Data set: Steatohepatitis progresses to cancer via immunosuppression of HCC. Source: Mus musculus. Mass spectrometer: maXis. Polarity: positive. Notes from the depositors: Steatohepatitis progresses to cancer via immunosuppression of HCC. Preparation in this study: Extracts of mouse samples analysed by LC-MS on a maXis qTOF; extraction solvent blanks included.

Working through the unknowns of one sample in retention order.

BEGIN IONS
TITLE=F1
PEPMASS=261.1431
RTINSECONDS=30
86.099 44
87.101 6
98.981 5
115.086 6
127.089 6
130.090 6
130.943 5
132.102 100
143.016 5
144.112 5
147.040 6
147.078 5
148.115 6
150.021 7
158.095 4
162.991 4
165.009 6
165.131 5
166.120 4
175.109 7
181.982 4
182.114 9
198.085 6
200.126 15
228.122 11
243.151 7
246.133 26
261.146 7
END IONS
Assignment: C11H21N2O5+; most likely C11H20N2O5 as [M+H]+. No structure assigned. This scan alone may not settle the call.
Ranked candidates for C11H20N2O5 [M+H]+: 17% gamma-Glutamylleucine, CC(C)CC(NC(=O)CCC(N)C(=O)O)C(=O)O; 7% gamma-Glu-Ile, CCC(C)C(NC(=O)CCC(N)C(=O)O)C(=O)O; 4% 2-[[(4S)-4-amino-4-carboxybutanoyl]amino]hexanoic acid, CCCCC(NC(=O)CCC(N)C(=O)O)C(=O)O; 3% Glu-Leu, CC(C)CC(NC(=O)C(N)CCC(=O)O)C(=O)O; 69% other
Annotated peaks: 115.086 C5H11N2O+; 132.102 C6H14NO2+; 147.040 C4H7N2O4+; 261.146 C11H21N2O5+ precursor

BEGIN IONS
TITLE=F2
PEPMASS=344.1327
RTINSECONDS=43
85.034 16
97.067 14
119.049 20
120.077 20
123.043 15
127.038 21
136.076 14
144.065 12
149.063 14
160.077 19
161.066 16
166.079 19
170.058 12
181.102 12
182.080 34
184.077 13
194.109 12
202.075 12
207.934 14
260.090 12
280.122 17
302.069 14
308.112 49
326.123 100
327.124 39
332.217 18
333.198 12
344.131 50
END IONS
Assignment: Composition C15H22NO8+; not identified further. This scan alone may not settle the call.

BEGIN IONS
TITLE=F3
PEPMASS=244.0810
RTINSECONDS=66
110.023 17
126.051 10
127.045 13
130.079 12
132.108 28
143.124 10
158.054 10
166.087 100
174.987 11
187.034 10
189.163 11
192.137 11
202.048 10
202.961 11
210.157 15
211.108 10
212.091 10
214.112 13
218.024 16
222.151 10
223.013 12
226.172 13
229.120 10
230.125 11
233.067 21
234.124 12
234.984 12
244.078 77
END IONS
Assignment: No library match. No confident formula. Low-mass fragments fit 110.023 C5H4NO2+.

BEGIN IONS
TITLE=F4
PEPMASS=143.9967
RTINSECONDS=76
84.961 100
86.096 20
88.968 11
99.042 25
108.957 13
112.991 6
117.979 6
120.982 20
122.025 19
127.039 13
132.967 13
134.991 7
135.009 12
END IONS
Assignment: Best ion formula, uncertain: C3H8Cl2NO+. This ion alone may not settle the call.

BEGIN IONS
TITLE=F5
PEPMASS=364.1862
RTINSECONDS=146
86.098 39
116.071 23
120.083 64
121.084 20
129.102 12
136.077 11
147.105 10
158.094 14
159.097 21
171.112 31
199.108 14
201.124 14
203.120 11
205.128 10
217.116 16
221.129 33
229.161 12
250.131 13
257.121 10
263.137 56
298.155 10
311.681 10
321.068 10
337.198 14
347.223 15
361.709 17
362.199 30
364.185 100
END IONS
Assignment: Best ion formula, uncertain: C18H26N3O5+.

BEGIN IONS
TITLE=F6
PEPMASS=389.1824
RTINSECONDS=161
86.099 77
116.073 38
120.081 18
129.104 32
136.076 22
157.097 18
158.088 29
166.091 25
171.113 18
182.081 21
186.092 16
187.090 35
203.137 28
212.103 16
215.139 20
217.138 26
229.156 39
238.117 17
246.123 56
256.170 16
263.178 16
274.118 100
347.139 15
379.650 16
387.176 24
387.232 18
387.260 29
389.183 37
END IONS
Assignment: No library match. No confident formula. Low-mass fragments fit 136.076 C8H10NO+, 120.081 C8H10N+. Often a marker: 136.076 (tyrosine immonium), 120.081 (phenylalanine immonium); isomers are possible.

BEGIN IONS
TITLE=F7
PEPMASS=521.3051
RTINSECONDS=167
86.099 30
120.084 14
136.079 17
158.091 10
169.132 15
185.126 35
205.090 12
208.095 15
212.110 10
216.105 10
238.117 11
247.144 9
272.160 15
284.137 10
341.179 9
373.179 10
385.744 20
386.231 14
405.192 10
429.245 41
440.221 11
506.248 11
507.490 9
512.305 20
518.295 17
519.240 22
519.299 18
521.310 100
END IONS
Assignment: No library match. No confident formula.

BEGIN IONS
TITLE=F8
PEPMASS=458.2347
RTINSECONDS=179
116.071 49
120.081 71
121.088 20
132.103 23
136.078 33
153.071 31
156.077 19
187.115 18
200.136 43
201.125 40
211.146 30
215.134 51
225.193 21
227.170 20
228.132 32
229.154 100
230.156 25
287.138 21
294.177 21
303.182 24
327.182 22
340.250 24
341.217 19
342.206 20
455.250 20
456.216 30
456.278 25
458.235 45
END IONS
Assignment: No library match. No confident formula. Low-mass fragments fit 120.081 C8H10N+, 116.071 C5H10NO2+. Often a marker: 120.081 (phenylalanine immonium); isomers are possible.

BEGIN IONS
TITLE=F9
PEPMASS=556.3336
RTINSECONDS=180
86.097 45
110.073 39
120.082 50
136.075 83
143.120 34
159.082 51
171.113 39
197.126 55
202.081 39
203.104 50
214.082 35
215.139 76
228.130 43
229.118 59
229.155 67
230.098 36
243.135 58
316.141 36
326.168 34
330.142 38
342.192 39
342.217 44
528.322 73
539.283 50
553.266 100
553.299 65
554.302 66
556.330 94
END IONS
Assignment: C26H46N5O8+; most likely C26H45N5O8 as [M+H]+. No structure assigned. This scan alone may not settle the call.
Ranked candidates for C26H45N5O8 [M+H]+: 6% CCC(C)C(N)C(=O)NC(C(=O)NC(CC(=O)O)C(=O)N1CCCC1C(=O)NC(C(=O)O)C(C)C)C(C)CC (in silico); 3% CCC(C)C(NC(=O)C(N)CC(C)C)C(=O)NC(CC(=O)O)C(=O)N1CCCC1C(=O)NC(C(=O)O)C(C)C (in silico); 3% CC(C)CC(N)C(=O)NC(CC(C)C)C(=O)NC(CC(=O)O)C(=O)N1CCCC1C(=O)NC(C(=O)O)C(C)C (in silico); 88% other
Annotated peaks: 86.097 C5H12N+; 136.075 C8H10NO+; 171.113 C8H15N2O2+; 197.126 C8H15N5O+•; 202.081 C7H12N3O4+; 214.082 C8H12N3O4+; 215.139 C10H19N2O3+; 228.130 C5H18N5O5+; 229.118 C10H17N2O4+; 229.155 C11H21N2O3+; 230.098 C5H16N3O7+; 243.135 C11H19N2O4+; 330.142 C14H22N2O7+•; 342.192 C17H28NO6+; 342.217 C22H30O3+•; 556.330 C26H46N5O8+ precursor

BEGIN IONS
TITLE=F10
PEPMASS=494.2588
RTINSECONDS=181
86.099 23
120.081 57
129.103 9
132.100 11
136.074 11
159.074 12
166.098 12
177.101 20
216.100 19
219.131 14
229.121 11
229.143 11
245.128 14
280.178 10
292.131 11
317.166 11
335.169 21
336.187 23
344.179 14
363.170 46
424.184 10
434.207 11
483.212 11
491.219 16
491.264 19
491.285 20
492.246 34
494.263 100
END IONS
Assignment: Best ion formula, uncertain: C23H36N5O7+. This scan alone may not settle the call.
Annotated peaks: 120.081 C8H10N+; 129.103 C6H13N2O+; 136.074 C6H8N4+•; 166.098 C8H12N3O+; 177.101 C10H13N2O+; 229.143 C12H21O4+; 245.128 C14H17N2O2+; 292.131 C16H20O5+•; 336.187 C12H26N5O6+; 363.170 C22H23N2O3+; 424.184 C18H26N5O7+; 494.263 C23H36N5O7+ precursor

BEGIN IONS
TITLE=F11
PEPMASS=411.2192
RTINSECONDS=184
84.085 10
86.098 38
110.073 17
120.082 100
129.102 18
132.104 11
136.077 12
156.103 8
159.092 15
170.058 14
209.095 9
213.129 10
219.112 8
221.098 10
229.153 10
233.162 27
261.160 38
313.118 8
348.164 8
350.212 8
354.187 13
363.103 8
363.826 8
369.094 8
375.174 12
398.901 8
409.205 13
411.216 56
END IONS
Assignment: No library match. No confident formula. Low-mass fragments fit 159.092 C10H11N2+, 129.102 C6H13N2O+. Often a marker: 159.092 (tryptophan immonium); isomers are possible.

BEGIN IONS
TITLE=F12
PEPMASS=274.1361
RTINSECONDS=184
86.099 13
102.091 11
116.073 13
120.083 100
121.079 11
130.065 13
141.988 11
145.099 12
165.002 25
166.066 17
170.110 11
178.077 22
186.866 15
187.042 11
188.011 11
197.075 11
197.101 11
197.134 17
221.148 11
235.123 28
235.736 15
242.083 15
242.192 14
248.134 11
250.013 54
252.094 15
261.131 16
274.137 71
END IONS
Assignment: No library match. No confident formula. Low-mass fragments fit 130.065 C9H8N+.

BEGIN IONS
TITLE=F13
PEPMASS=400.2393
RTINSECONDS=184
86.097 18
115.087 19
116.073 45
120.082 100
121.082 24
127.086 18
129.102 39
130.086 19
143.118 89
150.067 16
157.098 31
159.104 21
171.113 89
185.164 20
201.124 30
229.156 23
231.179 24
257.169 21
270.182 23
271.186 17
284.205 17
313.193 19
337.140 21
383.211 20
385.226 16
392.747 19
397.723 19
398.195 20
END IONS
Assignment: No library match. No confident formula. Losses from the precursor: NH3 to 383.211. Low-mass fragments fit 143.118 C7H15N2O+, 130.086 C6H12NO2+, 127.086 C6H11N2O+, 115.087 C5H11N2O+, 86.097 C5H12N+. Often a marker: 86.097 (leucine or isoleucine immonium); isomers are possible.

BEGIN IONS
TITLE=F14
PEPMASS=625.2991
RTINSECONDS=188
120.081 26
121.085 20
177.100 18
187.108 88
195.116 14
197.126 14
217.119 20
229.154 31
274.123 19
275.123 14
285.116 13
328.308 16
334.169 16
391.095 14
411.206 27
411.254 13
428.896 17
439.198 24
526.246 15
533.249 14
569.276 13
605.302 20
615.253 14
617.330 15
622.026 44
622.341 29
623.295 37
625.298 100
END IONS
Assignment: Best ion formula, uncertain: C31H41N6O8+. This scan alone may not settle the call.
Annotated peaks: 120.081 C8H10N+; 121.085 C5H13O3+; 187.108 C8H15N2O3+; 195.116 C15H15+; 197.126 C8H15N5O+•; 229.154 C11H21N2O3+; 275.123 C11H19N2O6+; 285.116 C6H17N6O7+; 334.169 C21H22N2O2+•; 411.206 C27H27N2O2+; 439.198 C23H27N4O5+; 526.246 C30H32N5O4+; 533.249 C28H33N6O5+; 625.298 C31H41N6O8+ precursor

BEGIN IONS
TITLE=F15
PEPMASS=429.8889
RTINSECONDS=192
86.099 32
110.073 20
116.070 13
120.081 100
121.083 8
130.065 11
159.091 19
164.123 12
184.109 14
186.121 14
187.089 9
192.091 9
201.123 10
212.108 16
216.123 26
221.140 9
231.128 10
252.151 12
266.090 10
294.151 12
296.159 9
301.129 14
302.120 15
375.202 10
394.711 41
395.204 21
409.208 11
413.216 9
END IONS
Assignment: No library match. No confident formula. Low-mass fragments fit 159.091 C10H11N2+, 130.065 C9H8N+, 120.081 C8H10N+, 116.070 C5H10NO2+. Often a marker: 159.091 (tryptophan immonium), 120.081 (phenylalanine immonium); isomers are possible.
